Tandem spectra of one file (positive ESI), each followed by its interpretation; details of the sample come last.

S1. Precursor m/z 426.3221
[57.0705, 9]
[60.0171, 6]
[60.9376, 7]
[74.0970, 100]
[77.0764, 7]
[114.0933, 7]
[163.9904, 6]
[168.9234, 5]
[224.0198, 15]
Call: Tentative formulas, best first: C24H44NO5+ 0.37. Low-mass fragments fit 74.0970 C4H12N+. RT = 5.1 min

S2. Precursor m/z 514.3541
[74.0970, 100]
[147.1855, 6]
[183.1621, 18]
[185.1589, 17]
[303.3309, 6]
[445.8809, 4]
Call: Tentative formulas, best first: C31H48NO5+ 0.11. Low-mass fragments fit 74.0970 C4H12N+. RT = 4.5 min

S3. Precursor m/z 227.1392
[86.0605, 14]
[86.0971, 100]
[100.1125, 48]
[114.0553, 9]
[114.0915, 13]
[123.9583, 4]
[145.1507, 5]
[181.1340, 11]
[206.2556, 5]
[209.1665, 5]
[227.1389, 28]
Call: Ion C11H19N2O3+, likely [M+H]+ of C11H18N2O3; structure open. Likely class: Carboxylic acids and derivatives. RT = 2.9 min.
Structure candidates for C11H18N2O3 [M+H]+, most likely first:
  0.15 cyclo(L-Leu-L-4-Hyp), CC(C)CC1NC(=O)C2CC(O)CN2C1=O
  0.11 CC(C)CC1NC(=O)C2C(O)CCN2C1=O
  0.06 CCC(C)C1NC(=O)C2CC(O)CN2C1=O
  0.04 CCC(C)C1NC(=O)C2C(O)CCN2C1=O
  0.03 CC(C)CC1N=C(O)C2CCC(O)N2C1=O
  0.61 none of these
Peak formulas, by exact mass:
  m/z 86.0605 C4H8NO+
  m/z 86.0971 C5H12N+
  m/z 100.1125 C6H14N+
  m/z 114.0553 C5H8NO2+
  m/z 114.0915 C6H12NO+
  m/z 181.1340 C10H17N2O+
  m/z 227.1389 C11H19N2O3+ (precursor)

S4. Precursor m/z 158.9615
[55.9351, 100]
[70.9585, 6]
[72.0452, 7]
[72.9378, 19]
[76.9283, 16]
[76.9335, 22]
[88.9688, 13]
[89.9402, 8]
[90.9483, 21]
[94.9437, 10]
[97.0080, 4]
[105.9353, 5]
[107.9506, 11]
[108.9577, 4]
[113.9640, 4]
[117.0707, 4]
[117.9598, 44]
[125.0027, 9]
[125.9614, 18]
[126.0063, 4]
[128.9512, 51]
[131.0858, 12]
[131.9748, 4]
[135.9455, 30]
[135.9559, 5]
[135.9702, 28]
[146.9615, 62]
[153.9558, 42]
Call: Likely inorganic or metal-containing ion. RT = 2.9 min

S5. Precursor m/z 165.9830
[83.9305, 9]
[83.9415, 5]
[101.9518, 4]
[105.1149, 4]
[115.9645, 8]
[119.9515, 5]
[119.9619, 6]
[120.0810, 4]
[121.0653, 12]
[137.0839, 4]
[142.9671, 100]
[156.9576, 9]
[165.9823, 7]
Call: Likely inorganic or metal-containing ion. RT = 4.2 min

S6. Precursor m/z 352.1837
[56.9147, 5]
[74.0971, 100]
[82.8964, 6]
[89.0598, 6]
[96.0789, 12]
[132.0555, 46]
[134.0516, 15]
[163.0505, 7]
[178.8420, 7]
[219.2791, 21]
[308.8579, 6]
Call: Low-mass fragments fit 132.0555 C7H6N3+, 89.0598 C4H9O2+. RT = 5.0 min

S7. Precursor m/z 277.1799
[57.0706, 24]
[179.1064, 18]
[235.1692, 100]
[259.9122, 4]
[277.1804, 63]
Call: [M+H]+ of C17H24O3; a weak lead is (2,6-ditert-butyl-4-formylphenyl) acetate, CC(=O)Oc1c(C(C)(C)C)cc(C=O)cc1C(C)(C)C or something close to it. RT = 5.1 min.
Structure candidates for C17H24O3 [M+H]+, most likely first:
  0.38 (2,6-ditert-butyl-4-formylphenyl) acetate, CC(=O)Oc1c(C(C)(C)C)cc(C=O)cc1C(C)(C)C
  0.05 (2,4-ditert-butyl-6-formylphenyl) acetate, CC(=O)Oc1c(C=O)cc(C(C)(C)C)cc1C(C)(C)C
  0.03 (3,6-ditert-butyl-2-formylphenyl) acetate, CC(=O)Oc1c(C(C)(C)C)ccc(C(C)(C)C)c1C=O
  0.03 CC(=O)OC=C1C=C(C(C)(C)C)C(=O)C(C(C)(C)C)=C1
  0.51 none of these
Peak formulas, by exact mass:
  m/z 57.0706 C4H9+
  m/z 179.1064 C11H15O2+
  m/z 235.1692 C15H23O2+
  m/z 277.1804 C17H25O3+ (precursor)

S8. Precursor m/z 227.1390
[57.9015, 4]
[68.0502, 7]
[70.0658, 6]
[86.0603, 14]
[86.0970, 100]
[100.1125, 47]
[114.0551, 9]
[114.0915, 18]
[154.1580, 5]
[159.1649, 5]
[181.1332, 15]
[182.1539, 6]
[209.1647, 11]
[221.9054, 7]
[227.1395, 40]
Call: Ion C11H19N2O3+, likely [M+H]+ of C11H18N2O3; structure open. Likely class: Carboxylic acids and derivatives. RT = 1.9 min.
Structure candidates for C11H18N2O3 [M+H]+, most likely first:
  0.15 cyclo(L-Leu-L-4-Hyp), CC(C)CC1NC(=O)C2CC(O)CN2C1=O
  0.11 CC(C)CC1NC(=O)C2C(O)CCN2C1=O
  0.06 CCC(C)C1NC(=O)C2CC(O)CN2C1=O
  0.04 CCC(C)C1NC(=O)C2C(O)CCN2C1=O
  0.03 CC(C)CC1N=C(O)C2CCC(O)N2C1=O
  0.61 none of these
Peak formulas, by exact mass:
  m/z 68.0502 C4H6N+
  m/z 70.0658 C4H8N+
  m/z 86.0603 C4H8NO+
  m/z 86.0970 C5H12N+
  m/z 100.1125 C6H14N+
  m/z 114.0551 C5H8NO2+
  m/z 114.0915 C6H12NO+
  m/z 181.1332 C10H17N2O+
  m/z 227.1395 C11H19N2O3+ (precursor)

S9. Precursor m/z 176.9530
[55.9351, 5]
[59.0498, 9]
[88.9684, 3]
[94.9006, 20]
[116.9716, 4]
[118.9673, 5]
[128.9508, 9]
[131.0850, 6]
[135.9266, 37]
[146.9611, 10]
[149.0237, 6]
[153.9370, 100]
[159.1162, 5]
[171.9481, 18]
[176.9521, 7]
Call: Likely inorganic or metal-containing ion. RT = 2.3 min

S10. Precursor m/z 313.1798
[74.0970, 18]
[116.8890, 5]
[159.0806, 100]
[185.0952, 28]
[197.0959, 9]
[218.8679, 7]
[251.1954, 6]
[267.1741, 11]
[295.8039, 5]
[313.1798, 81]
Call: Ion C20H25O3+, likely [M+H]+ of C20H24O3; structure open. Likely class: Prenol lipids. This scan alone may not settle the call. RT = 3.7 min.
Structure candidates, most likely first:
  0.08 C=C(C)c1ccc2c(c1)C(=O)CC1C(C)(C(=O)O)CCCC21C as [M+H]+ (in silico)
  0.08 15-Hydroxy-7-oxodehydroabietic acid, CC(C)(O)c1ccc2c(c1)C(=O)CC1C(C)(C(=O)O)CCCC21C as [M+H-H2O]+
  0.84 none of these
Peak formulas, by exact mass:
  m/z 159.0806 C11H11O+
  m/z 197.0959 C14H13O+
  m/z 267.1741 C19H23O+
  m/z 313.1798 C20H25O3+ (precursor)

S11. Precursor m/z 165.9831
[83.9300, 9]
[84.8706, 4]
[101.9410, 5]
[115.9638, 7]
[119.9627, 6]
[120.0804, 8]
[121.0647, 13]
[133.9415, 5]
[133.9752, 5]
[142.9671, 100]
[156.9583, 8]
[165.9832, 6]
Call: Likely inorganic or metal-containing ion. RT = 3.1 min

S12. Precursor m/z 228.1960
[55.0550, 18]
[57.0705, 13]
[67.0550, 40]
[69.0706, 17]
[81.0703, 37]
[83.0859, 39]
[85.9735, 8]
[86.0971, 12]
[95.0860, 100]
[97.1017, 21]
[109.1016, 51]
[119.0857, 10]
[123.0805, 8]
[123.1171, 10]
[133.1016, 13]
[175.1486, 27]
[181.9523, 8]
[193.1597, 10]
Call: Ion C13H26NO2+, likely [M+H]+ of C13H25NO2; structure open. RT = 3.6 min.
Peak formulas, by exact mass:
  m/z 55.0550 C4H7+
  m/z 57.0705 C4H9+
  m/z 67.0550 C5H7+
  m/z 69.0706 C5H9+
  m/z 81.0703 C6H9+
  m/z 83.0859 C6H11+
  m/z 86.0971 C5H12N+
  m/z 95.0860 C7H11+
  m/z 97.1017 C7H13+
  m/z 109.1016 C8H13+
  m/z 119.0857 C9H11+
  m/z 123.0805 C8H11O+
  m/z 123.1171 C9H15+
  m/z 133.1016 C10H13+
  m/z 175.1486 C13H19+
  m/z 193.1597 C13H21O+

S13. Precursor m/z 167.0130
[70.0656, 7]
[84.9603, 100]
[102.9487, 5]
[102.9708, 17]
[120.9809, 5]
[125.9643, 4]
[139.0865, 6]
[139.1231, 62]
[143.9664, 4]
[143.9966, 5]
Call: Likely inorganic or metal-containing ion. RT = 3.1 min

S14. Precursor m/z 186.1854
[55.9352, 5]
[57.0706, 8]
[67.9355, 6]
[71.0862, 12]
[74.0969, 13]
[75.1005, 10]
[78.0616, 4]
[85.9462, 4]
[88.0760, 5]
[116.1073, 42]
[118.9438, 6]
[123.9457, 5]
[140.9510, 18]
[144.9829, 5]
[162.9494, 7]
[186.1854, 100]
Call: Ion C11H24NO+, likely [M+H]+ of C11H23NO; structure open. This scan alone may not settle the call. RT = 4.6 min.
Peak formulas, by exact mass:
  m/z 57.0706 C4H9+
  m/z 71.0862 C5H11+
  m/z 74.0969 C4H12N+
  m/z 88.0760 C4H10NO+
  m/z 116.1073 C6H14NO+
  m/z 186.1854 C11H24NO+ (precursor)

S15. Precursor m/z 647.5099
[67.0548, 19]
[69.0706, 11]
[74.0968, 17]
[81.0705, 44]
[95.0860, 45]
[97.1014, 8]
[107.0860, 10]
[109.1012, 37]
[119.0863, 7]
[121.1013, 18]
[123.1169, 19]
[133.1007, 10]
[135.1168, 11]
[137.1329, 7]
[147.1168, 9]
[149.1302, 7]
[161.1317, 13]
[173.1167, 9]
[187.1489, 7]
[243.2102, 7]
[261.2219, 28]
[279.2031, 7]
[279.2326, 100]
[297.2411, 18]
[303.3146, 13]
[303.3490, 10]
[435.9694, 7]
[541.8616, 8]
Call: Low-mass fragments fit 147.1168 C11H15+, 137.1329 C10H17+, 135.1168 C10H15+, 123.1169 C9H15+, 121.1013 C9H13+, 109.1012 C8H13+, 107.0860 C8H11+, 97.1014 C7H13+, 95.0860 C7H11+, 81.0705 C6H9+, 74.0968 C4H12N+, 67.0548 C5H7+. RT = 4.7 min

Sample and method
Run type: blank
Title: ChemProp2-Xenobiotic Metabolism
MassIVE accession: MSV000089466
